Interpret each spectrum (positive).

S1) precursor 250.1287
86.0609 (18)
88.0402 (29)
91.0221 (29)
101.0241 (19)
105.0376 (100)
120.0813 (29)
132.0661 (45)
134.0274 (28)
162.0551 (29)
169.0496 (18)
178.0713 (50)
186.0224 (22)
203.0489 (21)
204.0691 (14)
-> Ion formula C10H20NO6+; adduct and structure open. This scan alone may not settle the call. Much of the strong signal is not assigned to this ion. It comes off at 1.7 min.

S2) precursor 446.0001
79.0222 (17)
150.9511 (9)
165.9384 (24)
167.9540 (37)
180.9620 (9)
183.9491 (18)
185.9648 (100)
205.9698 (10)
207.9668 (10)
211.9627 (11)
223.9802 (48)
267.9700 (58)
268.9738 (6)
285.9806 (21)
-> Likely inorganic or metal-containing ion. It comes off at 1.7 min.

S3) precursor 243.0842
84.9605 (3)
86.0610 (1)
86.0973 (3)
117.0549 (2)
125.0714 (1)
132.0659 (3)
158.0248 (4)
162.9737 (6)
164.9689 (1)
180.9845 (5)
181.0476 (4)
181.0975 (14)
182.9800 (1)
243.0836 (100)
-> Low-mass fragments fit 132.0659 C5H10NO3+, 125.0714 C6H9N2O+, 117.0549 C5H9O3+, 86.0610 C4H8NO+. It comes off at 1.7 min.

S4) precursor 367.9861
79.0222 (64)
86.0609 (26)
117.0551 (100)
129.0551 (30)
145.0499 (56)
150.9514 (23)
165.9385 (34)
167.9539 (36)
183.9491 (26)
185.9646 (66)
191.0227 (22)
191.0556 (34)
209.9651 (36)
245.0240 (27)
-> Low-mass fragments fit 129.0551 C6H9O3+, 117.0551 C5H9O3+, 86.0609 C4H8NO+. Tentative formulas, best first: C9H12N3O7P2S+ (score 0.17, explains 85%). It comes off at 1.7 min.

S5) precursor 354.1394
57.0347 (29)
86.0609 (39)
117.0551 (100) C5H9O3+
136.0624 (58)
145.0499 (85) C6H9O4+
185.0450 (22) C8H9O5+
191.0555 (60) C7H11O6+
192.9646 (34)
229.0708 (27) C10H13O6+
233.0159 (23)
273.0602 (23) C11H13O8+ (C2H11NO2 lost)
277.0053 (29)
301.0555 (21)
319.1033 (28) C13H19O9+ (H2O + NH3 lost)
-> Tentative composition C13H24NO10+. It comes off at 1.7 min.

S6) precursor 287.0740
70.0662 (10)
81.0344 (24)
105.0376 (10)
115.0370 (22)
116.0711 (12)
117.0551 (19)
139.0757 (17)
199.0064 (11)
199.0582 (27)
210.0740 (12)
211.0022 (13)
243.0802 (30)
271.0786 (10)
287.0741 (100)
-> Low-mass fragments fit 117.0551 C5H9O3+, 116.0711 C5H10NO2+, 81.0344 C5H5O+. It comes off at 1.7 min.

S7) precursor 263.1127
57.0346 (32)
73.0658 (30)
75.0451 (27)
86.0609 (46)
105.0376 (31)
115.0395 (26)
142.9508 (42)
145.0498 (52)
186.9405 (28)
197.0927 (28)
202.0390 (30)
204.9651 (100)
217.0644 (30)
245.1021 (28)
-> Losses from the precursor: H2O to 245.1021. Low-mass fragments fit 115.0395 C5H7O3+, 86.0609 C4H8NO+. It comes off at 1.7 min.

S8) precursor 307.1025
57.0346 (29) C3H5O+
75.0451 (10) C3H7O2+
86.0609 (14)
89.0242 (11) C3H5O3+
117.0551 (100) C5H9O3+
145.0499 (27) C6H9O4+
149.0124 (13)
173.0447 (15) C7H9O5+
176.9699 (22)
202.9856 (23)
287.0744 (9)
289.0923 (16) C12H17O8+ (H2O lost)
305.0850 (18)
305.1215 (35)
-> Tentative composition C12H19O9+. This scan alone may not settle the call. It comes off at 1.7 min.
Chance of each structure for C12H18O9 [M+H]+: 0.21 CC(O)C(=O)OC(C)C(=O)OC(C)C(=O)OC(C)C(=O)O | 0.04 C=CC(CC(=O)O)C(=O)OC1OC(CO)C(O)C(O)C1O | 0.04 CC1OC(CO)=C(OC2OC(CO)C(O)C(O)C2O)C1=O | 0.71 other

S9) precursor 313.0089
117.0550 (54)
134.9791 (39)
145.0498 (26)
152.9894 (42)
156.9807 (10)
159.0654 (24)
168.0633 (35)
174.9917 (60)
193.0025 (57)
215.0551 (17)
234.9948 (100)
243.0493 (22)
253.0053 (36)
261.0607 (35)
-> No annotation. It comes off at 1.7 min.

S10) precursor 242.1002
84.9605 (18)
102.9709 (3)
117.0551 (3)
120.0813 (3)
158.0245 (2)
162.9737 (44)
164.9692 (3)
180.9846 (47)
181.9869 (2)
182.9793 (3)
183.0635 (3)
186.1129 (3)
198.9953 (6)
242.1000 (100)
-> Tentative composition C9H17NNaO5+. This ion alone may not settle the call. Much of the strong signal is not assigned to this ion. It comes off at 1.8 min.

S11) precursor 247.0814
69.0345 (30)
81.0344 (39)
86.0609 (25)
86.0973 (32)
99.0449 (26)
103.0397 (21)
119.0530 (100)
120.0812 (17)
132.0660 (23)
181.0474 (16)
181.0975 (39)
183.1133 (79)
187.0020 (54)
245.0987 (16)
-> Low-mass fragments fit 120.0812 C8H10N+, 103.0397 C4H7O3+, 99.0449 C5H7O2+, 86.0609 C4H8NO+, 81.0344 C5H5O+. It comes off at 1.8 min.

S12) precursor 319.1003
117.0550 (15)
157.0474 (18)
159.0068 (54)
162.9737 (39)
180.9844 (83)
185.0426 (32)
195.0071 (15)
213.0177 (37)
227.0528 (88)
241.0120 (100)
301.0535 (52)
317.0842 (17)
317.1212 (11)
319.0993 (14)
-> Tentative composition C11H20NaO9+. The call may need more than this one scan. Much of the strong signal is not assigned to this ion. It comes off at 1.8 min.

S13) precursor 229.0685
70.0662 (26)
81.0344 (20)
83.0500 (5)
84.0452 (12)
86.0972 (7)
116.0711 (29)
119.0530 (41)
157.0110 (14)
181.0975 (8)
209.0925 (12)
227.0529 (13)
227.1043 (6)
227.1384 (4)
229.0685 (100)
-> Low-mass fragments fit 84.0452 C4H6NO+, 83.0500 C5H7O+. It comes off at 1.9 min.

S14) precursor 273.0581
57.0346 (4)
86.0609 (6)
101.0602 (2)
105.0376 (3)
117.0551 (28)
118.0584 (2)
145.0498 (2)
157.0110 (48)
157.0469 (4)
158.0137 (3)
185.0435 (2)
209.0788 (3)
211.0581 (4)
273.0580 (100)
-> Low-mass fragments fit 117.0551 C5H9O3+. It comes off at 1.9 min.

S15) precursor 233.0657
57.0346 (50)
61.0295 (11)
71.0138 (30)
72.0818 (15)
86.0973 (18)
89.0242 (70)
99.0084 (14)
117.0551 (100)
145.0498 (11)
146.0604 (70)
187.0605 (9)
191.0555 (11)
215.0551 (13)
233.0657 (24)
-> Losses from the precursor: H2O to 215.0551, C2H2O to 191.0555, C6H10O5 to 71.0138, C6H8O6 to 57.0346. Low-mass fragments fit 117.0551 C5H9O3+, 99.0084 C4H3O3+, 89.0242 C3H5O3+. Tentative formulas, best first: C10H9N4O3+ (score 0.09, explains 41%). It comes off at 1.9 min.

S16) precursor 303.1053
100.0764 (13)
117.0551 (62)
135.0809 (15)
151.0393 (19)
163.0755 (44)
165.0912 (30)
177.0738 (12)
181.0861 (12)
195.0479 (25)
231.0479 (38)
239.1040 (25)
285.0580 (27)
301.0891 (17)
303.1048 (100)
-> Low-mass fragments fit 135.0809 C9H11O+, 117.0551 C5H9O3+, 100.0764 C5H10NO+. It comes off at 2.0 min.

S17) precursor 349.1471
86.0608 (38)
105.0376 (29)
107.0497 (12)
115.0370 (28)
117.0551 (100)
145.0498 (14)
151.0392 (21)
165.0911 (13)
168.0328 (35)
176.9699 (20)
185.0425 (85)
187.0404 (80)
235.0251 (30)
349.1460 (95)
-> Low-mass fragments fit 117.0551 C5H9O3+, 107.0497 C7H7O+, 86.0608 C4H8NO+. It comes off at 2.0 min.

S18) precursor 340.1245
103.0397 (24) C4H7O3+
115.0758 (24) C6H11O2+
117.0551 (79) C5H9O3+
118.0867 (24)
145.0499 (41) C6H9O4+
150.9514 (27)
164.0933 (32)
166.1228 (33) C10H16NO+
175.0605 (24) C7H11O5+
187.0606 (18) C8H11O5+
191.0551 (20) C7H11O6+
212.1284 (100)
230.1210 (19)
276.1268 (24)
-> Tentative composition C12H22NO10+. This scan alone may not settle the call. It comes off at 2.0 min.

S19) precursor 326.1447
57.0346 (10) C3H5O+
75.0450 (6) C3H7O2+
101.0240 (9) C4H5O3+
101.0604 (6) C5H9O2+
111.0445 (7) C6H7O2+
117.0550 (100) C5H9O3+
118.0583 (6)
129.0551 (16) C6H9O3+
145.0498 (33) C6H9O4+
157.0496 (10) C7H9O4+
175.0603 (16) C7H11O5+
217.0710 (8) C9H13O6+
273.0970 (11) C12H17O7+ (2 H2O + NH3 lost)
291.1076 (36) C12H19O8+ (H2O + NH3 lost)
-> Likely formula C12H20O9 ([M+NH4]+, ion C12H24NO9+). It comes off at 2.0 min.

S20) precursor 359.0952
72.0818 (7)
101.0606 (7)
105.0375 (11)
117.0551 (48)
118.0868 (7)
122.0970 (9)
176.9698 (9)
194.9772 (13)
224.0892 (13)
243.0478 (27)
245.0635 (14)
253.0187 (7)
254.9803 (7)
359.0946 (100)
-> Low-mass fragments fit 122.0970 C8H12N+, 118.0868 C5H12NO2+, 117.0551 C5H9O3+, 101.0606 C5H9O2+. It comes off at 2.0 min.

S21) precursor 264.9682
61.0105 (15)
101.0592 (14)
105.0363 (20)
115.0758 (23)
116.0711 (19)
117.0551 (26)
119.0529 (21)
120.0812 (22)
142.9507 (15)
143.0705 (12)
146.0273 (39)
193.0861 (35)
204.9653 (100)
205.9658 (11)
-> Not annotated. It comes off at 2.0 min.

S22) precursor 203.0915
73.0658 (83) C4H9O+
84.0452 (12)
85.0292 (100) C4H5O2+
86.0608 (23)
102.0921 (29)
103.0396 (18) C4H7O3+
115.0758 (23) C6H11O2+ (C3H4O3 lost)
128.0711 (11)
129.0551 (16) C6H9O3+ (C3H6O2 lost)
131.0343 (21) C5H7O4+ (C4H8O lost)
143.0707 (10)
144.1022 (37)
185.0813 (12) C9H13O4+ (H2O lost)
203.0919 (35) precursor
-> Tentative composition C9H15O5+. This ion alone may not settle the call. It comes off at 2.0 min.

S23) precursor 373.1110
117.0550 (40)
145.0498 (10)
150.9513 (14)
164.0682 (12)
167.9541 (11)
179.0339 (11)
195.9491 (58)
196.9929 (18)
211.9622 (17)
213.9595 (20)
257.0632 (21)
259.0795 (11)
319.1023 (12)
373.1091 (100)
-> Low-mass fragments fit 117.0550 C5H9O3+. It comes off at 2.0 min.

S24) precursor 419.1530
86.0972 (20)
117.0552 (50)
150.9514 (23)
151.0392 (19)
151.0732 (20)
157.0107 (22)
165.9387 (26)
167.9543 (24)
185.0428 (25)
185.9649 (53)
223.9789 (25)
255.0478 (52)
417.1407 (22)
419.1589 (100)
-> Low-mass fragments fit 117.0552 C5H9O3+, 86.0972 C5H12N+. It comes off at 2.0 min.

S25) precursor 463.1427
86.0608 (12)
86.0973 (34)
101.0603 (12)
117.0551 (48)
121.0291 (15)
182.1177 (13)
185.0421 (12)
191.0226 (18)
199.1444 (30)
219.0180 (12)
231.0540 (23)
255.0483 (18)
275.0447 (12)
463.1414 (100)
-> Low-mass fragments fit 117.0551 C5H9O3+, 101.0603 C5H9O2+, 86.0973 C5H12N+, 86.0608 C4H8NO+. It comes off at 2.0 min.

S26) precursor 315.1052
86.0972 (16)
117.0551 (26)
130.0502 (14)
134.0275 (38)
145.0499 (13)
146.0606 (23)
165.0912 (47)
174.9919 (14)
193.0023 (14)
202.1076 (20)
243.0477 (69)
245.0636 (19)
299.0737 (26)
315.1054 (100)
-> Low-mass fragments fit 130.0502 C5H8NO3+, 117.0551 C5H9O3+, 86.0972 C5H12N+. It comes off at 2.0 min.

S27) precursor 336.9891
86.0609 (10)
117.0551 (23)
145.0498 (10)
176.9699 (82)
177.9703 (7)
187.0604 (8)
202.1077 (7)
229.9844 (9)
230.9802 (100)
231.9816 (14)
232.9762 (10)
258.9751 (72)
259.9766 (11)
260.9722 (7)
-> Likely inorganic or metal-containing ion. It comes off at 2.0 min.

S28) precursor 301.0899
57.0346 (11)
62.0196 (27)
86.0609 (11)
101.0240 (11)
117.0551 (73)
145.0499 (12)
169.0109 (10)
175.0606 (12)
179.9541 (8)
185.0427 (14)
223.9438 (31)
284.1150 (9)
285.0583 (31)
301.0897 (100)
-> Low-mass fragments fit 117.0551 C5H9O3+, 101.0240 C4H5O3+, 86.0609 C4H8NO+. It comes off at 2.0 min.

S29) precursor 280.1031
57.0346 (12) C3H5O+
73.0658 (9) C4H9O+
79.0222 (15)
101.0241 (19) C4H5O3+
117.0551 (100) C5H9O3+
129.0551 (23) C6H9O3+
130.0504 (31)
145.0498 (52) C6H9O4+
175.0604 (9) C7H11O5+
185.0451 (9) C8H9O5+ (C2H9NO3 lost)
199.0604 (19) C9H11O5+ (CH7NO3 lost)
201.0764 (9) C9H13O5+ (CH5NO3 lost)
245.0657 (58) C10H13O7+ (H2O + NH3 lost)
247.0815 (18)
-> Tentative composition C10H18NO8+. It comes off at 2.1 min.

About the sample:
Species: Fusarium fujikuroi
MS platform: Q Exactive
Medium: high-nitrogen ICI medium (60 mM NH4NO3)
Material: culture extract
Treatment: unconditioned medium control
Title: Fusarium
Repository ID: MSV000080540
